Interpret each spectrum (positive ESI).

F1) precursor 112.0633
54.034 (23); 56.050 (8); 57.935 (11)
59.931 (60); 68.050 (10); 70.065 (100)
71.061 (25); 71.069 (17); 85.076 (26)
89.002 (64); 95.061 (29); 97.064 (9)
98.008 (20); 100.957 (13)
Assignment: Small ions: 95.061 C5H7N2+, 71.061 C3H7N2+, 70.065 C4H8N+, 68.050 C4H6N+, 56.050 C3H6N+, 54.034 C3H4N+. Elutes at 869 s.

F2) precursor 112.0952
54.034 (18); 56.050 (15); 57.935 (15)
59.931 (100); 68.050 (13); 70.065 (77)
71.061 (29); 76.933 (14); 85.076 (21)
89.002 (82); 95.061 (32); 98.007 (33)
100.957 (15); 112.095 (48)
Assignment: Tentative composition C6H11N2+. What was isolated is the M+1 isotope of that ion. Elutes at 871 s.

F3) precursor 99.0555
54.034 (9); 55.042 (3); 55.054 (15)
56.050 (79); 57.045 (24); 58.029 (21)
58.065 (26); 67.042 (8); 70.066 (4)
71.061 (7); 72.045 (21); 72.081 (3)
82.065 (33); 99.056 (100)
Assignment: C4H7N2O+; most likely C4H6N2O as [M+H]+. No structure assigned. Elutes at 826 s.
Peaks: m/z 99.056 C4H7N2O+ precursor | m/z 72.045 C3H6NO+ (loss of HCN) | m/z 71.061 C3H7N2+ (loss of CO) | m/z 58.029 C2H4NO+ (loss of C2H3N) | m/z 57.045 C2H5N2+ (loss of C2H2O) | m/z 56.050 C3H6N+ (loss of HNCO) | m/z 54.034 C3H4N+ (loss of CH3NO)

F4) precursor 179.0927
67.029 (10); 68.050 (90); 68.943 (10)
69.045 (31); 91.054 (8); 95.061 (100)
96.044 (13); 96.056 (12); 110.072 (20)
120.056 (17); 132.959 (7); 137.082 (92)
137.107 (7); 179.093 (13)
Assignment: C8H11N4O+; most likely C8H10N4O as [M+H]+. No structure assigned. Elutes at 844 s.
Peaks: m/z 179.093 C8H11N4O+ precursor | m/z 137.082 C6H9N4+ (loss of C2H2O) | m/z 120.056 C6H6N3+ (loss of C2H5NO) | m/z 110.072 C5H8N3+ (loss of C3H3NO) | m/z 96.056 C4H6N3+ (loss of C4H5NO) | m/z 96.044 C5H6NO+ (loss of C3H5N3) | m/z 95.061 C5H7N2+ (loss of C3H4N2O) | m/z 69.045 C3H5N2+ (loss of C5H6N2O) | m/z 68.050 C4H6N+ (loss of C4H5N3O) | m/z 67.029 C3H3N2+ (loss of C5H8N2O)

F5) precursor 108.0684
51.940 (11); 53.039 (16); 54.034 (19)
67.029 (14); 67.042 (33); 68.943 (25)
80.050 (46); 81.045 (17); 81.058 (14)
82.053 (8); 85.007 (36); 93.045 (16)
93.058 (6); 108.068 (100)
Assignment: Losses from the precursor: HCN to 81.058. Small ions: 93.045 C5H5N2+, 81.045 C4H5N2+, 80.050 C5H6N+, 67.029 C3H3N2+, 54.034 C3H4N+, 53.039 C4H5+. Elutes at 829 s.

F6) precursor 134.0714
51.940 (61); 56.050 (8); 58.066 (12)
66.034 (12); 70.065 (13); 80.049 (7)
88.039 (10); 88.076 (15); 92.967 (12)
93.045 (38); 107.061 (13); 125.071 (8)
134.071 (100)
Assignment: The ion is C7H8N3+. Another ion of the same compound would help confirm this. Elutes at 865 s.

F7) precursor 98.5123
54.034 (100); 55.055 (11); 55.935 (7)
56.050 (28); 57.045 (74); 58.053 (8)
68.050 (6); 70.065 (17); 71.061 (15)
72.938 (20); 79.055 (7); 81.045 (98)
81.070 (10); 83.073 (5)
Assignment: Unassigned. Elutes at 840 s.

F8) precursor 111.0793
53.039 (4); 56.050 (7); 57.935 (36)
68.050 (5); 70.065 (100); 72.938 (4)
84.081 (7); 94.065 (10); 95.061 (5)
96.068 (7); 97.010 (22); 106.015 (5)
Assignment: Small ions: 70.065 C4H8N+, 68.050 C4H6N+, 56.050 C3H6N+. Elutes at 840 s.

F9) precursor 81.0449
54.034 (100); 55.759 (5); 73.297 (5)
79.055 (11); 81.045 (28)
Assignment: C4H5N2+; most likely C4H4N2 as [M+H]+. No structure assigned. This scan alone may not settle the call. Elutes at 828 s.
Peaks: m/z 81.045 C4H5N2+ precursor | m/z 54.034 C3H4N+ (loss of HCN)
Ranked candidates for C4H4N2 [M+H]+: 0.38 Pyridazine, c1ccnnc1 | 0.09 Pyrazine, c1cnccn1 | 0.53 something else

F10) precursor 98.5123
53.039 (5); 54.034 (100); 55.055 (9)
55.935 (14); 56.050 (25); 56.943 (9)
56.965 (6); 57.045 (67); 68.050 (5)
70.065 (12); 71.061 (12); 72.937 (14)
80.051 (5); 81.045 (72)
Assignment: Not annotated. Elutes at 861 s.

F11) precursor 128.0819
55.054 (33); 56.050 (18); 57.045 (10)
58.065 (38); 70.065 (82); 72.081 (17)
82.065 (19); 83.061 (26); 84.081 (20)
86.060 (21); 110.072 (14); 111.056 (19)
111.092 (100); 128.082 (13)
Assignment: Tentative composition C5H10N3O+. Elutes at 868 s.
Peaks: m/z 128.082 C5H10N3O+ precursor | m/z 111.056 C5H7N2O+ (loss of NH3) | m/z 110.072 C5H8N3+ (loss of H2O) | m/z 86.060 C4H8NO+ (loss of CH2N2) | m/z 83.061 C4H7N2+ (loss of CH3NO) | m/z 72.081 C4H10N+ (loss of CN2O) | m/z 70.065 C4H8N+ (loss of CH2N2O) | m/z 58.065 C3H8N+ (loss of C2H2N2O) | m/z 57.045 C2H5N2+ (loss of C3H5NO) | m/z 56.050 C3H6N+ (loss of C2H4N2O) | m/z 55.054 C4H7+ (loss of CH3N3O)

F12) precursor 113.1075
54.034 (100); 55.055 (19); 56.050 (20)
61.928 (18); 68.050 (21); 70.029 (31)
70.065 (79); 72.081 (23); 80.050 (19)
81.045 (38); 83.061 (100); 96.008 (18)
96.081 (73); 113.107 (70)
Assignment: C6H13N2+; most likely C6H12N2 as [M+H]+. No structure assigned. Elutes at 828 s.
Peaks: m/z 113.107 C6H13N2+ precursor | m/z 96.081 C6H10N+ (loss of NH3) | m/z 83.061 C4H7N2+ (loss of C2H6) | m/z 72.081 C4H10N+ (loss of C2H3N) | m/z 70.065 C4H8N+ (loss of C2H5N) | m/z 68.050 C4H6N+ (loss of C2H7N) | m/z 56.050 C3H6N+ (loss of C3H7N) | m/z 55.055 C4H7+ (loss of C2H6N2) | m/z 54.034 C3H4N+ (loss of C3H9N)

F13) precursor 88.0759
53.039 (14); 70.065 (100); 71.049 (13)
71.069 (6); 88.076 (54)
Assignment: C4H10NO+; most likely C4H9NO as [M+H]+. No structure assigned. Elutes at 856 s.
Peaks: m/z 88.076 C4H10NO+ precursor | m/z 71.049 C4H7O+ (loss of NH3) | m/z 70.065 C4H8N+ (loss of H2O) | m/z 53.039 C4H5+ (loss of H2O + NH3)
Ranked candidates for C4H9NO [M+H]+: 0.08 3-aminobut-3-en-2-ol, C=C(N)C(C)O | 0.03 2-(methylideneamino)propan-1-ol, C=NC(C)CO | 0.89 something else

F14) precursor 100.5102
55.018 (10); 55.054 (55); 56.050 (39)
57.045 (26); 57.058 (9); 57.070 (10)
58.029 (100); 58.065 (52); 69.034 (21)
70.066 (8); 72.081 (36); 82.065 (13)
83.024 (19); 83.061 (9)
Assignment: No annotation. Elutes at 846 s.

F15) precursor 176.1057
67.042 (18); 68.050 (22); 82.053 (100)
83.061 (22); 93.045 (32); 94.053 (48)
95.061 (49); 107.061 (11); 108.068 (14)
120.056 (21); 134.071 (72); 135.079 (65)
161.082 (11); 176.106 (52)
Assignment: Small ions: 161.082 C8H9N4+, 134.071 C7H8N3+, 120.056 C6H6N3+, 107.061 C6H7N2+, 68.050 C4H6N+. Elutes at 863 s.

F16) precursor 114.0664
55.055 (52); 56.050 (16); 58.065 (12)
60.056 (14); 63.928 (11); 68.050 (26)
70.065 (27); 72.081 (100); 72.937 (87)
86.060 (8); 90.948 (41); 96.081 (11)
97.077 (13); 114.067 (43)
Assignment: Tentative composition C4H8N3O+. The call may need more than this one scan. Elutes at 831 s.

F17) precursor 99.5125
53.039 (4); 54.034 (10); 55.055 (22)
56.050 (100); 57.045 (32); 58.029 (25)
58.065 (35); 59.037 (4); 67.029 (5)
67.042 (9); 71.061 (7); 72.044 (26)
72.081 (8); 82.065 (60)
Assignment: No annotation. Elutes at 846 s.

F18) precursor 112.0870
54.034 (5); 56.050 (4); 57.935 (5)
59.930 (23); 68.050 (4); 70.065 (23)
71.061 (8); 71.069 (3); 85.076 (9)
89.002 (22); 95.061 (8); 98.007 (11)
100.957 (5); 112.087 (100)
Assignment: Tentative composition C5H10N3+. Elutes at 856 s.

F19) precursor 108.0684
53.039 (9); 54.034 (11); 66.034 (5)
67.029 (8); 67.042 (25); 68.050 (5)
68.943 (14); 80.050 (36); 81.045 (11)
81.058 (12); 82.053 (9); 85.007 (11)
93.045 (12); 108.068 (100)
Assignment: Losses from the precursor: HCN to 81.058. Small ions: 93.045 C5H5N2+, 81.045 C4H5N2+, 80.050 C5H6N+, 68.050 C4H6N+, 67.029 C3H3N2+, 66.034 C4H4N+, 54.034 C3H4N+, 53.039 C4H5+. Elutes at 858 s.

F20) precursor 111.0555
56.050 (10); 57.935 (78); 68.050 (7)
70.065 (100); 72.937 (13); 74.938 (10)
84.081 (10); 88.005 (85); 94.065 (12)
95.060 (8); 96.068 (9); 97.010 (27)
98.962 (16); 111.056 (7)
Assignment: Tentative composition C5H7N2O+. May be an in-source fragment. Some main peaks are unassigned, so the spectrum may be mixed. Elutes at 834 s.

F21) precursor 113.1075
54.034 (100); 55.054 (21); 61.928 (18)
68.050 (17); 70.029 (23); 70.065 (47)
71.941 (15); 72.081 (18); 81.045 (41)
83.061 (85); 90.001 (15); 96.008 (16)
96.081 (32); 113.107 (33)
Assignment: C6H13N2+; most likely C6H12N2 as [M+H]+. No structure assigned. Elutes at 871 s.
Peaks: m/z 113.107 C6H13N2+ precursor | m/z 96.081 C6H10N+ (loss of NH3) | m/z 83.061 C4H7N2+ (loss of C2H6) | m/z 72.081 C4H10N+ (loss of C2H3N) | m/z 70.065 C4H8N+ (loss of C2H5N) | m/z 68.050 C4H6N+ (loss of C2H7N) | m/z 55.054 C4H7+ (loss of C2H6N2) | m/z 54.034 C3H4N+ (loss of C3H9N)

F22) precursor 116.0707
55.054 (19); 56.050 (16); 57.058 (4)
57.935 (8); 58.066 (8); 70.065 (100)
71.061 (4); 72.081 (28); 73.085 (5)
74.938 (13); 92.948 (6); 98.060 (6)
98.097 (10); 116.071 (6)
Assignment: Likely Proline, O=C(O)C1CCCN1 (C5H9NO2, [M+H]+). Class: Carboxylic acids and derivatives. Elutes at 870 s.
Peaks: m/z 116.071 C5H10NO2+ precursor | m/z 98.060 C5H8NO+ (loss of H2O) | m/z 72.081 C4H10N+ (loss of CO2) | m/z 70.065 C4H8N+ pyrrolinium (proline/pyrrolidine immonium) | m/z 58.066 C3H8N+ (loss of C2H2O2) | m/z 56.050 C3H6N+ (loss of C2H4O2) | m/z 55.054 C4H7+ (loss of CH3NO2)
Ranked candidates for C5H9NO2 [M+H]+: 0.88 Proline, O=C(O)C1CCCN1 | 0.12 something else

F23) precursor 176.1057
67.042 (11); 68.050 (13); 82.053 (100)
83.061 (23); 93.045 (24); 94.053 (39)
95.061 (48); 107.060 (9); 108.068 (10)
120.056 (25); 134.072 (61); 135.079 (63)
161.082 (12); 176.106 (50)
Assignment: Small ions: 161.082 C8H9N4+, 134.072 C7H8N3+, 120.056 C6H6N3+, 107.060 C6H7N2+, 68.050 C4H6N+. Elutes at 830 s.

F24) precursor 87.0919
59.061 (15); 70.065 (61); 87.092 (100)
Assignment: C4H11N2+; most likely C4H10N2 as [M+H]+. No structure assigned. Elutes at 827 s.
Peaks: m/z 87.092 C4H11N2+ precursor | m/z 70.065 C4H8N+ (loss of NH3) | m/z 59.061 C2H7N2+ (loss of C2H4)

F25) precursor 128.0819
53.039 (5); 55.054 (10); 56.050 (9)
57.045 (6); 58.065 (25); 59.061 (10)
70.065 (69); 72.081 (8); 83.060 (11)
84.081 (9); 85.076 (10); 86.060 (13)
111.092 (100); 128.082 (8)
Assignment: Tentative composition C5H10N3O+. Elutes at 838 s.
Peaks: m/z 128.082 C5H10N3O+ precursor | m/z 86.060 C4H8NO+ (loss of CH2N2) | m/z 85.076 C4H9N2+ (loss of HNCO) | m/z 83.060 C4H7N2+ (loss of CH3NO) | m/z 72.081 C4H10N+ (loss of CN2O) | m/z 70.065 C4H8N+ (loss of CH2N2O) | m/z 59.061 C2H7N2+ (loss of C3H3NO) | m/z 58.065 C3H8N+ (loss of C2H2N2O) | m/z 57.045 C2H5N2+ (loss of C3H5NO) | m/z 56.050 C3H6N+ (loss of C2H4N2O) | m/z 55.054 C4H7+ (loss of CH3N3O) | m/z 53.039 C4H5+ (loss of CH5N3O)

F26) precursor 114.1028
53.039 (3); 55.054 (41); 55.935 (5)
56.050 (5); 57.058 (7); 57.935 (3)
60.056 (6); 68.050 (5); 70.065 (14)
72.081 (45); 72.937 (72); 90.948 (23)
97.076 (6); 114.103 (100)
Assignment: Tentative composition C5H12N3+. Elutes at 837 s.

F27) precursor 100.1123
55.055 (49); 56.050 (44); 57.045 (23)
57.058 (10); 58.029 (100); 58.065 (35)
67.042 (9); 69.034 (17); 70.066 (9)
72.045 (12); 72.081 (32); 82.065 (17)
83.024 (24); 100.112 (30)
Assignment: C6H14N+; most likely C6H13N as [M+H]+. No structure assigned. Elutes at 849 s.

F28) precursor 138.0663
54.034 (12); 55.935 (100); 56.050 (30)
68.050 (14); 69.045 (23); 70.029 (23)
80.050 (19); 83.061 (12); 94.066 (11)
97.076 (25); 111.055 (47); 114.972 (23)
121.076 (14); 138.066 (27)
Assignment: C6H8N3O+; most likely C6H7N3O as [M+H]+. No structure assigned. Elutes at 833 s.
Peaks: m/z 138.066 C6H8N3O+ precursor | m/z 111.055 C5H7N2O+ (loss of HCN) | m/z 83.061 C4H7N2+ (loss of C2HNO) | m/z 80.050 C5H6N+ (loss of CH2N2O) | m/z 70.029 C3H4NO+ (loss of C3H4N2) | m/z 69.045 C3H5N2+ (loss of C3H3NO) | m/z 68.050 C4H6N+ (loss of C2H2N2O) | m/z 56.050 C3H6N+ (loss of C3H2N2O) | m/z 54.034 C3H4N+ (loss of C3H4N2O)

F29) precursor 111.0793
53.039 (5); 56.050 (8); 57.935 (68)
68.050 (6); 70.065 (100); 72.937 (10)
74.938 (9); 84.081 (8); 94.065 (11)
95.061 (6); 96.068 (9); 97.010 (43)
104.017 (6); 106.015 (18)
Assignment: Small ions: 95.061 C5H7N2+, 70.065 C4H8N+, 68.050 C4H6N+, 56.050 C3H6N+, 53.039 C4H5+. Elutes at 867 s.

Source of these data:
Instrument: Orbitrap Fusion Lumos
Preparation in this study: Orbitrap Fusion Lumos LC-MS/MS of authentic standards for comparison with mushroom extract.
Study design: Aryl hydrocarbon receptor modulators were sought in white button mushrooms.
Material: 2,2-dithiobis(benzothiazole)
Run type: standard
Study: Isolation and Identification of Aryl Hydrocarbon Receptor Modulators in White Button Mushrooms (Agaricus bisporus)
Keywords: AHR receptor, White botton mushroom, mass spectrometry
Repository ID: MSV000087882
